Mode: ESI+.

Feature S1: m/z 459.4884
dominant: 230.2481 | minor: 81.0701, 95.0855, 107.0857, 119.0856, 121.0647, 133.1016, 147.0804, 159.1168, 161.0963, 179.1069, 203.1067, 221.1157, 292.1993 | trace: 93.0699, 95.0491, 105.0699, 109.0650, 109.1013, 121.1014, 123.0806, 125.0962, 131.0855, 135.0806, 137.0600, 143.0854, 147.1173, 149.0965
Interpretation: Tentative composition C28H63N2O2+. Confidence 0.78. RT = 534 s.
Peaks:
230.2481 C14H32NO+
125.0962 C8H13O+
121.1014 C9H13+
109.1013 C8H13+
107.0857 C8H11+
95.0855 C7H11+
93.0699 C7H9+
81.0701 C6H9+

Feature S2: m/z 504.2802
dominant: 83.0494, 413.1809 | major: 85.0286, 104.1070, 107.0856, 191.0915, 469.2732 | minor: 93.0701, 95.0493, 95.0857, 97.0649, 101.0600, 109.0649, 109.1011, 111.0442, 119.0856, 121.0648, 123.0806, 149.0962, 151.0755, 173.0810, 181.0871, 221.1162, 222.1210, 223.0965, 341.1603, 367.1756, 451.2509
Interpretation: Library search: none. No formula scored well. Fragments with one fitting formula: 173.0810 C8H13O4+, 151.0755 C9H11O2+, 149.0962 C10H13O+, 123.0806 C8H11O+, 121.0648 C8H9O+, 119.0856 C9H11+, 111.0442 C6H7O2+, 109.1011 C8H13+, 109.0649 C7H9O+, 107.0856 C8H11+, 104.1070 C5H14NO+, 101.0600 C5H9O2+, 97.0649 C6H9O+, 95.0857 C7H11+, 95.0493 C6H7O+, 93.0701 C7H9+, 85.0286 C4H5O2+, 83.0494 C5H7O+. Often a marker: 104.1070 (choline); isomers are possible. RT = 529 s

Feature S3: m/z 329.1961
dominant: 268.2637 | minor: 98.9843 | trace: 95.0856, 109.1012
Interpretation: Tentative composition C17H29O6+. This ion alone may not settle the call. Some main peaks are unassigned, so the spectrum may be mixed. RT = 561 s

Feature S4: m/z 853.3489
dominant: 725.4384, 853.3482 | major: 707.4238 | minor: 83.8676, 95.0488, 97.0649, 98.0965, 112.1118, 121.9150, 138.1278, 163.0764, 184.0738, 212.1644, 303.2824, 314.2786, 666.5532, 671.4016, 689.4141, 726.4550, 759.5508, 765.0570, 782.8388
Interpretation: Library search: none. No formula scored well. Fragments with one fitting formula: 138.1278 C9H16N+, 112.1118 C7H14N+, 98.0965 C6H12N+, 97.0649 C6H9O+, 95.0488 C6H7O+. RT = 538 s

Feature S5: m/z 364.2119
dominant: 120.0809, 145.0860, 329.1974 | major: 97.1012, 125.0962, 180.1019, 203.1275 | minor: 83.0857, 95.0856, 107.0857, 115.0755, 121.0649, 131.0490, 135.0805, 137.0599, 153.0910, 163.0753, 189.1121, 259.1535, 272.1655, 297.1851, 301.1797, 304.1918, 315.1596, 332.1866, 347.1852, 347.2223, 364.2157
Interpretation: Ion C20H30NO5+, likely [M+H]+ of C20H29NO5; structure open. Class: Carboxylic acids and derivatives. Confidence 0.94. RT = 561 s.
Peaks:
364.2157 C20H30NO5+ (precursor)
347.1852 C20H27O5+ loss of NH3
332.1866 C19H26NO4+ loss of CH4O
315.1596 C19H23O4+ loss of CH7NO
304.1918 C18H26NO3+ loss of C2H4O2
301.1797 C19H25O3+ loss of CH5NO2
272.1655 C17H22NO2+ loss of C3H8O3
259.1535 C13H23O5+
203.1275 C10H19O4+
189.1121 C9H17O4+
180.1019 C10H14NO2+
163.0753 C10H11O2+
153.0910 C9H13O2+
145.0860 C7H13O3+
137.0599 C8H9O2+
135.0805 C9H11O+
131.0490 C9H7O+
125.0962 C8H13O+
121.0649 C8H9O+
120.0809 C8H10N+
115.0755 C6H11O2+
107.0857 C8H11+
97.1012 C7H13+
95.0856 C7H11+
83.0857 C6H11+

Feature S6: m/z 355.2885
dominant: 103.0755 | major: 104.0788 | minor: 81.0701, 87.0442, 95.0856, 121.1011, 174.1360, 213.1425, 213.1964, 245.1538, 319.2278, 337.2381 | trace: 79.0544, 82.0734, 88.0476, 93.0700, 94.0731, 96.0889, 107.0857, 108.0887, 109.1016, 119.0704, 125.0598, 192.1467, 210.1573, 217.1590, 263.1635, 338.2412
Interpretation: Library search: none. No formula scored well. Fragments with one fitting formula: 121.1011 C9H13+, 103.0755 C5H11O2+, 95.0856 C7H11+, 87.0442 C4H7O2+, 81.0701 C6H9+. RT = 587 s

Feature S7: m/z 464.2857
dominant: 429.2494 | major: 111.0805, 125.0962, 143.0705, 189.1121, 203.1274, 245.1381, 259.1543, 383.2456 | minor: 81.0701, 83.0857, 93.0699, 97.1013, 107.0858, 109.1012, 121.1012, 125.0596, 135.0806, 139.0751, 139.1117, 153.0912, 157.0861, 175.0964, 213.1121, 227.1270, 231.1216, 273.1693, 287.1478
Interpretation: Tentative composition C22H42NO9+. RT = 586 s.
Peaks:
429.2494 C22H37O8+ loss of H2O + NH3
273.1693 C14H25O5+
259.1543 C13H23O5+
245.1381 C12H21O5+
227.1270 C12H19O4+
213.1121 C11H17O4+
203.1274 C10H19O4+
189.1121 C9H17O4+
175.0964 C8H15O4+
157.0861 C8H13O3+
153.0912 C9H13O2+
143.0705 C7H11O3+
139.1117 C9H15O+
139.0751 C8H11O2+
135.0806 C9H11O+
125.0962 C8H13O+
125.0596 C7H9O2+
121.1012 C9H13+
111.0805 C7H11O+
109.1012 C8H13+
107.0858 C8H11+
97.1013 C7H13+
93.0699 C7H9+
83.0857 C6H11+
81.0701 C6H9+

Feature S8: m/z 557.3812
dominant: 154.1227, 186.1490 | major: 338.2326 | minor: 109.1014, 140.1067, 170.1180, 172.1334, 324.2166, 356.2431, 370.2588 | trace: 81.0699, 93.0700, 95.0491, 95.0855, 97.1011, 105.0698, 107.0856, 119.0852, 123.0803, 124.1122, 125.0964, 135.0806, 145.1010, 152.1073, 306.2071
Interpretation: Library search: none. No formula scored well. Fragments with one fitting formula: 172.1334 C9H18NO2+, 170.1180 C9H16NO2+, 154.1227 C9H16NO+, 140.1067 C8H14NO+, 109.1014 C8H13+. RT = 558 s

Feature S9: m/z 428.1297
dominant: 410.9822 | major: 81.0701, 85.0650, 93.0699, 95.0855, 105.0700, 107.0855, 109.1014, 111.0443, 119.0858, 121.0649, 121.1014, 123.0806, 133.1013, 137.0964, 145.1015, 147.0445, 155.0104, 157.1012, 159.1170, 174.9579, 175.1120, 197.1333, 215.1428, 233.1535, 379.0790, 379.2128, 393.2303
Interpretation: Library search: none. No formula scored well. Fragments with one fitting formula: 159.1170 C12H15+, 157.1012 C12H13+, 145.1015 C11H13+, 137.0964 C9H13O+, 133.1013 C10H13+, 123.0806 C8H11O+, 121.1014 C9H13+, 121.0649 C8H9O+, 119.0858 C9H11+, 111.0443 C6H7O2+, 109.1014 C8H13+, 107.0855 C8H11+, 105.0700 C8H9+, 95.0855 C7H11+, 93.0699 C7H9+, 85.0650 C5H9O+, 81.0701 C6H9+. RT = 582 s

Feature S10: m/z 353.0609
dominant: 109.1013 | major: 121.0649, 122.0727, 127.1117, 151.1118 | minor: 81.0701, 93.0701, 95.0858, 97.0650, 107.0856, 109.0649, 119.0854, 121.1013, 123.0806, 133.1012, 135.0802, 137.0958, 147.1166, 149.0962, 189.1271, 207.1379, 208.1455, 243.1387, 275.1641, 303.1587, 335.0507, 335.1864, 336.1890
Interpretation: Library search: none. Formula candidates: C10H19NaO10P+ (91% of fragment height); C14H18BrN4O2+ (91% of fragment height). Top candidate: [M+Na]+ of C10H19O10P. If C10H19NaO10P+: assigned ions: 335.0507 C10H17NaO9P+, 149.0962 C10H13O+, 137.0958 C9H13O+, 135.0802 C9H11O+, 133.1012 C10H13+, 127.1117 C8H15O+, 123.0806 C8H11O+, 121.1013 C9H13+, 121.0649 C8H9O+, 119.0854 C9H11+, 109.1013 C8H13+, 109.0649 C7H9O+, 107.0856 C8H11+, 97.0650 C6H9O+, 95.0858 C7H11+, 93.0701 C7H9+, 81.0701 C6H9+. Neutral losses: H2O to 335.0507. RT = 530 s

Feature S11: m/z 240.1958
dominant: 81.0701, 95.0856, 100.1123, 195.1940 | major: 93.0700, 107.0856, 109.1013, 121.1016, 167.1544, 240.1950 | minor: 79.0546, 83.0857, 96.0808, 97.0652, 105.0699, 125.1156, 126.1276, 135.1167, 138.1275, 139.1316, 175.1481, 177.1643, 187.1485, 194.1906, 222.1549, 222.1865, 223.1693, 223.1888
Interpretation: The ion is C14H26NO2+. Confidence 0.99. RT = 530 s.
Peaks:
240.1950 C14H26NO2+ (precursor)
223.1693 C14H23O2+ loss of NH3
194.1906 C13H24N+ loss of CH2O2
187.1485 C14H19+ loss of 2 H2O + NH3
177.1643 C13H21+ loss of CH5NO2
175.1481 C13H19+ loss of CH7NO2
138.1275 C9H16N+
135.1167 C10H15+
126.1276 C8H16N+
121.1016 C9H13+
109.1013 C8H13+
107.0856 C8H11+
105.0699 C8H9+
100.1123 C6H14N+
97.0652 C6H9O+
96.0808 C6H10N+
95.0856 C7H11+
93.0700 C7H9+
83.0857 C6H11+
81.0701 C6H9+
79.0546 C6H7+

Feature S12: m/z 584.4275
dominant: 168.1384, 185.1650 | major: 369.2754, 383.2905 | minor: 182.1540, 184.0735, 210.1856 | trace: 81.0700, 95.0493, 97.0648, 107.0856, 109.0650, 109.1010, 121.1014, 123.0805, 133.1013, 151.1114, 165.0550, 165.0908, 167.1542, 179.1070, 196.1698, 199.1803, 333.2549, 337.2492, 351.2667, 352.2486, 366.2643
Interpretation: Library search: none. Formula candidates: C31H58N3O7+ (94% of fragment height). Fragments with one fitting formula: 168.1384 C10H18NO+. RT = 558 s

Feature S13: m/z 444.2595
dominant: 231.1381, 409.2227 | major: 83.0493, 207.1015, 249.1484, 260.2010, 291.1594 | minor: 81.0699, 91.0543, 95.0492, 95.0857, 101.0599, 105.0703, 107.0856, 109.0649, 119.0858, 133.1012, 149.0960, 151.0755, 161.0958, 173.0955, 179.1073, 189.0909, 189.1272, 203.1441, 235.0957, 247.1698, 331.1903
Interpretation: Tentative composition C22H38NO8+. Confidence 0.54. RT = 543 s.
Peaks:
409.2227 C22H33O7+ loss of H2O + NH3
331.1903 C20H27O4+
260.2010 C17H26NO+
249.1484 C15H21O3+
247.1698 C16H23O2+
235.0957 C13H15O4+
231.1381 C15H19O2+
207.1015 C12H15O3+
203.1441 C14H19O+
189.1272 C13H17O+
189.0909 C12H13O2+
179.1073 C11H15O2+
173.0955 C12H13O+
161.0958 C11H13O+
151.0755 C9H11O2+
149.0960 C10H13O+
133.1012 C10H13+
119.0858 C9H11+
109.0649 C7H9O+
107.0856 C8H11+
105.0703 C8H9+
101.0599 C5H9O2+
95.0857 C7H11+
95.0492 C6H7O+
91.0543 C7H7+
83.0493 C5H7O+
81.0699 C6H9+

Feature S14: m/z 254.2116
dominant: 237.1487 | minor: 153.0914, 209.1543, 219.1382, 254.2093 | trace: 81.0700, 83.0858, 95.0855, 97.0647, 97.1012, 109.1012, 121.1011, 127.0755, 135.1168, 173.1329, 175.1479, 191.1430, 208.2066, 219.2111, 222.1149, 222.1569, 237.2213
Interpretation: The ion is C15H28NO2+. A better scan would help confirm this. Some main peaks are unassigned, so the spectrum may be mixed. RT = 593 s

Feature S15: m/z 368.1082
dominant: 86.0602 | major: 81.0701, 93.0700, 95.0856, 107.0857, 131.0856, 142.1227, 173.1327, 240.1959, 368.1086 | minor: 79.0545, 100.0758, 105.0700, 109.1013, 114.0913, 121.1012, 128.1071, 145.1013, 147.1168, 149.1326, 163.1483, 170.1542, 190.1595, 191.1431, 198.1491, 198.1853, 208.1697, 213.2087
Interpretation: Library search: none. No formula scored well. Fragments with one fitting formula: 163.1483 C12H19+, 149.1326 C11H17+, 147.1168 C11H15+, 145.1013 C11H13+, 142.1227 C8H16NO+, 131.0856 C10H11+, 128.1071 C7H14NO+, 121.1012 C9H13+, 114.0913 C6H12NO+, 109.1013 C8H13+, 107.0857 C8H11+, 105.0700 C8H9+, 100.0758 C5H10NO+, 95.0856 C7H11+, 93.0700 C7H9+, 86.0602 C4H8NO+, 81.0701 C6H9+, 79.0545 C6H7+. RT = 587 s

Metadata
Source given for the study: Ocean Environmental Samples
MS platform: Q Exactive
Method: Q Exactive LC-MS
Dataset: 220420 PlumesBlooms EnvMetabOrbi
